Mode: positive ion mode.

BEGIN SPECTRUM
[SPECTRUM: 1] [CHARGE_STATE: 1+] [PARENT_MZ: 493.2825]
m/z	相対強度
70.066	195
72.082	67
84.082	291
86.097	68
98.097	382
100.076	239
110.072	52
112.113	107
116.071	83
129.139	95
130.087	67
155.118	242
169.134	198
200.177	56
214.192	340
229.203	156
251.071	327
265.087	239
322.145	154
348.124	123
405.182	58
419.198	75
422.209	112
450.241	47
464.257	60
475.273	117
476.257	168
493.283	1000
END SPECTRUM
Neutral losses: NH3 to 476.257, H2O to 475.273. Tentatively O=C1C2c3cc(ccc3OC2c2ccc(O)cc2)C2CC(O)=NCCCN1CCCCNCCCN2 or a related isomer (C28H36N4O4, [M+H]+). (p = 0.51). RT 595 s.
Chance of each structure for C28H36N4O4 [M+H]+: O=C1C2c3cc(ccc3OC2c2ccc(O)cc2)C2CC(O)=NCCCN1CCCCNCCCN2 (0.33); O=C1CC2NCCCNCCCCN(CCCN1)C(=O)C=Cc1ccc(O)c(c1)Oc1ccc2cc1 (0.13); O=C1CC2NCCCNCCCCN(CCCN1)C(=O)C1c3c(cccc32)OC1c1ccc(O)cc1 (0.05); other (0.49)

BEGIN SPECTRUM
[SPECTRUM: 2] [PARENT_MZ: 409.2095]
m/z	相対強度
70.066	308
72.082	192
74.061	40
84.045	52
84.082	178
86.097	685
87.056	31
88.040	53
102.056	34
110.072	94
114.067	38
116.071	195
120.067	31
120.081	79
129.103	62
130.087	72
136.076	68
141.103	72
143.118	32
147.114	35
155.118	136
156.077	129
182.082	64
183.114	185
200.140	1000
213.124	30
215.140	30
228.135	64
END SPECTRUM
Tentatively Asn-Ile-Tyr, CCC(C)C(NC(=O)C(N)CC(N)=O)C(=O)NC(Cc1ccc(O)cc1)C(=O)O or a related isomer (C19H28N4O6, [M+H]+). (p = 0.52). RT 595 s.
Chance of each structure for C19H28N4O6 [M+H]+: Asn-Ile-Tyr, CCC(C)C(NC(=O)C(N)CC(N)=O)C(=O)NC(Cc1ccc(O)cc1)C(=O)O (0.09); Asn-Leu-Tyr, CC(C)CC(NC(=O)C(N)CC(N)=O)C(=O)NC(Cc1ccc(O)cc1)C(=O)O (0.04); Ile-Asn-Tyr, CCC(C)C(N)C(=O)NC(CC(N)=O)C(=O)NC(Cc1ccc(O)cc1)C(=O)O (0.04); other (0.83)

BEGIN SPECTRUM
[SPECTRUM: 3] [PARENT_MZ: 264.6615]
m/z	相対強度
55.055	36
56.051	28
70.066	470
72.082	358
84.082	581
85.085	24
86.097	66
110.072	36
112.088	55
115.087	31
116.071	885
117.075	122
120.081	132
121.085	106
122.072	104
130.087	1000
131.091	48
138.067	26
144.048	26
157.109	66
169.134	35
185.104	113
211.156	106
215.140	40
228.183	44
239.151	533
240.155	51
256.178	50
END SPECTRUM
No confident formula. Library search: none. RT 596 s.

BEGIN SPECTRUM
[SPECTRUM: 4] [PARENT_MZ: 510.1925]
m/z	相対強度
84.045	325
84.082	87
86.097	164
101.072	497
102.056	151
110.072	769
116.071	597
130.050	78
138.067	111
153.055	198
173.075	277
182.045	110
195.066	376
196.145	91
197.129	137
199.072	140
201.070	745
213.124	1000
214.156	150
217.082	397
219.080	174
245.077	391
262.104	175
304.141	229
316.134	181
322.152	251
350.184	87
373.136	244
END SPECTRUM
Small ions: 116.071 C5H10NO2+, 110.072 C5H8N3+, 101.072 C4H9N2O+, 86.097 C5H12N+, 84.045 C4H6NO+. No confident formula. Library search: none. RT 597 s.

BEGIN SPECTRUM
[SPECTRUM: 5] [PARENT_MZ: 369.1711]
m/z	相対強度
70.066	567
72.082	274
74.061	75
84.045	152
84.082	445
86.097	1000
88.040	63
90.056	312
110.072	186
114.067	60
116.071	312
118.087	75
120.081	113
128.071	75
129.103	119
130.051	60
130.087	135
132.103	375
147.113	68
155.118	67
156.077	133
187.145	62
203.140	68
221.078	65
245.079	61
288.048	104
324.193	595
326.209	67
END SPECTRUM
Tentative composition C14H29N2O7S+. This ion alone may not settle the call. (p = 0.50). RT 597 s.

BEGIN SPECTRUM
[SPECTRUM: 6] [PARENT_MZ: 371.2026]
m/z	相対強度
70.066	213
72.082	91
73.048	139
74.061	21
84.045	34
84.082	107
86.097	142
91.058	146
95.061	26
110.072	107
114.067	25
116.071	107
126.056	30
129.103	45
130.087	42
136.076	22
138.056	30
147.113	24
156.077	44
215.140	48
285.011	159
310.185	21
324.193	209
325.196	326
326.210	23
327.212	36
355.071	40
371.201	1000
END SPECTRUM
Small ions: 116.071 C5H10NO2+, 110.072 C5H8N3+, 86.097 C5H12N+, 84.082 C5H10N+, 70.066 C4H8N+. No confident formula. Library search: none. RT 598 s.

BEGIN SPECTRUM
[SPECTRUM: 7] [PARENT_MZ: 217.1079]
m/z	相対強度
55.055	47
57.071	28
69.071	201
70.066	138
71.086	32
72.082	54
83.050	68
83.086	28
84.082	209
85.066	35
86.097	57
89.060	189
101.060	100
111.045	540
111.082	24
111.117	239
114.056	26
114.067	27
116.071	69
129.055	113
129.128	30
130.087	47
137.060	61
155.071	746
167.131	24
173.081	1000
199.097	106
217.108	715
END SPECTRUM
Neutral losses: H2O to 199.097. Small ions: 111.117 C8H15+, 111.045 C6H7O2+, 89.060 C4H9O2+, 84.082 C5H10N+, 69.071 C5H9+. No confident formula. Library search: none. RT 600 s.

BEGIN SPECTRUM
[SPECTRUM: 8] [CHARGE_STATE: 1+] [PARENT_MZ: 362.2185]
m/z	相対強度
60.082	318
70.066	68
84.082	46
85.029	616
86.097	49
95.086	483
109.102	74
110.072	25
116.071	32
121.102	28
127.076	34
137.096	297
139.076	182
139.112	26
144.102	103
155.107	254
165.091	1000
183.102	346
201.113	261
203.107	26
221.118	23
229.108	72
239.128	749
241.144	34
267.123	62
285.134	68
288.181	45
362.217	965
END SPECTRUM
Probably CAR 10:1;O3, C17H31NO7, as [M+H]+. (p = 0.87). RT 600 s.

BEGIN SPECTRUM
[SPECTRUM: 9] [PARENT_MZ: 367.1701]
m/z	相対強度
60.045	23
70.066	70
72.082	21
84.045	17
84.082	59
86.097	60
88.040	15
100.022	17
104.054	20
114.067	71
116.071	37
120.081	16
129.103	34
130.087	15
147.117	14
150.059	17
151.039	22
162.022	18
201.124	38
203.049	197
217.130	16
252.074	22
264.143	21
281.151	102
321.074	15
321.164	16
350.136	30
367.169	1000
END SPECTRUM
Small ions: 116.071 C5H10NO2+, 114.067 C4H8N3O+, 86.097 C5H12N+, 84.082 C5H10N+, 70.066 C4H8N+. No confident formula. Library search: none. RT 602 s.

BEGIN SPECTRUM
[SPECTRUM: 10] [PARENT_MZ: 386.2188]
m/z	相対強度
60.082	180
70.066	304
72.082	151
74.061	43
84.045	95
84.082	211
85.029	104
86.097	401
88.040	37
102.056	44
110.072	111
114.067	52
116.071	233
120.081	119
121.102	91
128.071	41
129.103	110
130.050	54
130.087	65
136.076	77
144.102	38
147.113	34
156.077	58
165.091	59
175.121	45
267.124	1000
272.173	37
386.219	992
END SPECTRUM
Tentative composition C19H32NO7+. (p = 0.57). RT 603 s.

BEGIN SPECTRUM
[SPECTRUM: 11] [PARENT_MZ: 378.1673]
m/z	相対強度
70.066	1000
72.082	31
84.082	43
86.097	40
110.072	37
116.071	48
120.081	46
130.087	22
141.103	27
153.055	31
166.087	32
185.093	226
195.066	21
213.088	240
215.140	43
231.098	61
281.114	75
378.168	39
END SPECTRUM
Tentatively Pro-Asp-Phe, O=C(O)CC(NC(=O)C1CCCN1)C(=O)NC(Cc1ccccc1)C(=O)O or a related isomer (C18H23N3O6, [M+H]+). (p = 0.53). RT 606 s.
Chance of each structure for C18H23N3O6 [M+H]+: Pro-Asp-Phe, O=C(O)CC(NC(=O)C1CCCN1)C(=O)NC(Cc1ccccc1)C(=O)O (0.43); other (0.57)

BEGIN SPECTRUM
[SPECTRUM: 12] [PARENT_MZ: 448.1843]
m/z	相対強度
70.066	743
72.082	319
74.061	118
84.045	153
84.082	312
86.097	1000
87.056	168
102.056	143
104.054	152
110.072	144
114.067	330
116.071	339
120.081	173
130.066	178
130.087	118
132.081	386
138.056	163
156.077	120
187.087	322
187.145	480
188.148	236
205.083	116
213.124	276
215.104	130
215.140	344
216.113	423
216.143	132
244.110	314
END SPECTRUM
Small ions: 132.081 C9H10N+, 116.071 C5H10NO2+, 114.067 C4H8N3O+, 86.097 C5H12N+, 70.066 C4H8N+. No confident formula. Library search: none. RT 607 s.

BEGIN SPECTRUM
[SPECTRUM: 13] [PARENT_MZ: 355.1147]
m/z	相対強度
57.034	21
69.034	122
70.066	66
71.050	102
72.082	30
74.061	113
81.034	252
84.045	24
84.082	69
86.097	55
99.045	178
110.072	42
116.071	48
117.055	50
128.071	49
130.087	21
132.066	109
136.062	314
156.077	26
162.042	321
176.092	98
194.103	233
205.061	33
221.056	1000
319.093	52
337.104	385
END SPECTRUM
Neutral losses: H2O to 337.104. Small ions: 136.062 C5H6N5+, 99.045 C5H7O2+, 81.034 C5H5O+, 74.061 C3H8NO+, 69.034 C4H5O+. No confident formula. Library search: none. RT 607 s.

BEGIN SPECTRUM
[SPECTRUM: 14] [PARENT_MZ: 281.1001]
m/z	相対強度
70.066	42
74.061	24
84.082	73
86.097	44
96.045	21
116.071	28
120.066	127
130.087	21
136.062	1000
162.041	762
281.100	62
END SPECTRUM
Tentatively 3-hydroxy-2-(7H-purin-6-ylcarbamoylamino)butanoic acid, CC(O)C(NC(=O)Nc1ncnc2nc[nH]c12)C(=O)O (C10H12N6O4, [M+H]+). (p = 0.66). RT 607 s.
Chance of each structure for C10H12N6O4 [M+H]+: 3-hydroxy-2-(7H-purin-6-ylcarbamoylamino)butanoic acid, CC(O)C(NC(=O)Nc1ncnc2nc[nH]c12)C(=O)O (0.66); other (0.34)

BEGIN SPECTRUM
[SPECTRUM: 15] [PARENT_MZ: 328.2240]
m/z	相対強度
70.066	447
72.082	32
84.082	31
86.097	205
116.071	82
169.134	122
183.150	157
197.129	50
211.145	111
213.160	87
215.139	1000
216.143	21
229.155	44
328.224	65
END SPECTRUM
Tentatively CCC(C)C(NC(=O)C1CCCN1C(=O)C(N)C(C)C)C(=O)O or a related isomer (C16H29N3O4, [M+H]+). (p = 0.52). RT 608 s.
Chance of each structure for C16H29N3O4 [M+H]+: Ile-Pro-Val, CCC(C)C(N)C(=O)N1CCCC1C(=O)NC(C(=O)O)C(C)C (0.28); Leu-Pro-Val, CC(C)CC(N)C(=O)N1CCCC1C(=O)NC(C(=O)O)C(C)C (0.10); CCC(C)C(NC(=O)C1CCCN1C(=O)C(N)C(C)C)C(=O)O (0.03); other (0.59)

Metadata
Source given for the study: C57BL/6
Mass spectrometer: Q-Exactive
Study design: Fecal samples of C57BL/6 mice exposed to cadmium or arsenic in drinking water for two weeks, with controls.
Method: nanoLC Q-Exactive positive DDA
Project: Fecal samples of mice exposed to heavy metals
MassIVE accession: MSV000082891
